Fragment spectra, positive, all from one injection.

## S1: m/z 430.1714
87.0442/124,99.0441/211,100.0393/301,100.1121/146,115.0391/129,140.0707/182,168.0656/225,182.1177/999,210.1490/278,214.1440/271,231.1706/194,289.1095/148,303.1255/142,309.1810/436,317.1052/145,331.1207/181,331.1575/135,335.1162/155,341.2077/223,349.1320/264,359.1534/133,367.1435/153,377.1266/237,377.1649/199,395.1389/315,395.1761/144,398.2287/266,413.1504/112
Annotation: Best ion formula, uncertain: C19H28NO10+. RT = 283 s

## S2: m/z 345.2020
83.0856/148 = C6H11+,87.0441/34,100.0393/527 = C4H6NO2+,100.1120/146 = C6H14N+,115.0389/299 = C5H7O3+ from *C(=O)CCC(=O)OC,182.1175/999 = C10H16NO2+,199.1440/89 = C10H19N2O2+,200.1280/69 = C10H18NO3+ from *CCCCCNC(=O)CCC(=O)OC,214.1437/124 = C11H20NO3+ from *CCCCCCNC(=O)CCC(=O)OC,231.1704/53 = C11H23N2O3+ from *NCCCCCCNC(=O)CCC(=O)OC,281.1496/482 = C14H21N2O4+,313.1757/501 = C15H25N2O5+,327.1917/21,345.2027/53 = precursor
Annotation: [M+H]+ of C16H28N2O6, probably COC(=O)CCC(=O)NCCCCCCNC(=O)CCC(=O)OC. RT = 284 s.
Chance of each structure for C16H28N2O6 [M+H]+: COC(=O)CCC(=O)NCCCCCCNC(=O)CCC(=O)OC: 71%; something else: 29%

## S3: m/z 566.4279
96.0808/120 = C6H10N+,113.1074/57 = C6H13N2+,114.0914/436 = C6H12NO+,115.0754/11,132.1019/11,208.1810/24 = C12H22N3+,209.1649/374 = C12H21N2O+,210.1487/17,226.1915/120 = C12H24N3O+,227.1756/45 = C12H23N2O2+,228.1596/156 = C12H22NO3+,321.2650/32 = C18H33N4O+,322.2491/258 = C18H32N3O2+,339.2758/65 = C18H35N4O2+,340.2598/23 = C18H34N3O3+,341.2436/52 = C18H33N2O4+,434.3498/18 = C24H44N5O2+,435.3331/185 = C24H43N4O3+,452.3589/24 = C24H46N5O3+,453.3437/54 = C24H45N4O4+,548.4173/413 = C30H54N5O4+,566.4281/999 = precursor
Annotation: Tentatively O=C1CCCCCNC(=O)CCCCCNC(=O)CCCCCNC(=O)CCCCCNC(=O)CCCCCN1 (C30H55N5O5, [M+H]+). RT = 289 s.
Chance of each structure for C30H55N5O5 [M+H]+: O=C1CCCCCNC(=O)CCCCCNC(=O)CCCCCNC(=O)CCCCCNC(=O)CCCCCN1: 58%; something else: 42%

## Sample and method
Source given for the study: environmental samples
MS platform: Q Exactive
Study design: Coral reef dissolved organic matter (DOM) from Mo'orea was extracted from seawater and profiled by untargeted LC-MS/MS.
Material: seawater DOM (PPL extract)
Method: Q Exactive LC-MS/MS, PPL extract
Setting: coral reef, Mo'orea
Data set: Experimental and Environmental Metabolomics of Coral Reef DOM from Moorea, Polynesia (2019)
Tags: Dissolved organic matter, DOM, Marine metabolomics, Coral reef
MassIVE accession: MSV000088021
